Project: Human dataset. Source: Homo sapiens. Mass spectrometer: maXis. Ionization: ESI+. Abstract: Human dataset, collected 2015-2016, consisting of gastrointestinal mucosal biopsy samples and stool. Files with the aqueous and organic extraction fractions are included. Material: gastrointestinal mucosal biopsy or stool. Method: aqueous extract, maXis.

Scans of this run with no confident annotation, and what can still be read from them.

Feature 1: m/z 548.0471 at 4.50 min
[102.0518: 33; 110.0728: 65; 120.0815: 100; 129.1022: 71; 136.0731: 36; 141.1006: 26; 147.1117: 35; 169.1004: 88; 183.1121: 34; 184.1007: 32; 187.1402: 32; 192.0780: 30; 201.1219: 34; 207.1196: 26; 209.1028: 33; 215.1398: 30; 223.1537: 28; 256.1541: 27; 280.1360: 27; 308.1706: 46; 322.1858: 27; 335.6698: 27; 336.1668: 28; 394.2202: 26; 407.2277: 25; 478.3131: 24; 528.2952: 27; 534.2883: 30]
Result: Small ions: 147.1117 C6H15N2O2+, 120.0815 C8H10N+. Possible markers: 120.0815 (phenylalanine immonium).

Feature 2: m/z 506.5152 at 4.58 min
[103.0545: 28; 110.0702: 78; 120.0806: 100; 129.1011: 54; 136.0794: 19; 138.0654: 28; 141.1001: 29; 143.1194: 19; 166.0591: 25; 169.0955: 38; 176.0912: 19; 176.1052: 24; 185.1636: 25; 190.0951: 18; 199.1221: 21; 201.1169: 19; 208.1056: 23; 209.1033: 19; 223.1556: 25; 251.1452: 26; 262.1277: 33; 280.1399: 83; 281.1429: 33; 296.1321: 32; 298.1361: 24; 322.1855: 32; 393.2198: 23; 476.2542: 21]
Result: Small ions: 120.0806 C8H10N+, 103.0545 C8H7+. Possible markers: 120.0806 (phenylalanine immonium).

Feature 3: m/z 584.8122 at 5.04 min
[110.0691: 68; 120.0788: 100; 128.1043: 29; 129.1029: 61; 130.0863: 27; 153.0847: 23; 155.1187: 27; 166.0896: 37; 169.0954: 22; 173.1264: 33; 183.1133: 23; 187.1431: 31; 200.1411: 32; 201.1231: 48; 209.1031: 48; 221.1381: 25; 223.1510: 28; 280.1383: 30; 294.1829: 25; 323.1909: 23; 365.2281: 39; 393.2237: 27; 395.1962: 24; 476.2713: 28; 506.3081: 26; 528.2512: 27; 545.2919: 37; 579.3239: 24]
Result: Small ions: 155.1187 C8H15N2O+, 129.1029 C6H13N2O+.

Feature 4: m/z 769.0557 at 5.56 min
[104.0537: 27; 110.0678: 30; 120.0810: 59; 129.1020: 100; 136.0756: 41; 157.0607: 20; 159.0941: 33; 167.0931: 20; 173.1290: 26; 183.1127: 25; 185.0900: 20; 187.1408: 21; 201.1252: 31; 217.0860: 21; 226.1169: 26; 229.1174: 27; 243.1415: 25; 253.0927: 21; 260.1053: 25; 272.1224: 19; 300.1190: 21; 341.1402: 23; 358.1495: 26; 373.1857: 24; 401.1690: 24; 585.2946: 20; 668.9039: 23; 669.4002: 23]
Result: Small ions: 120.0810 C8H10N+. Possible markers: 120.0810 (phenylalanine immonium).
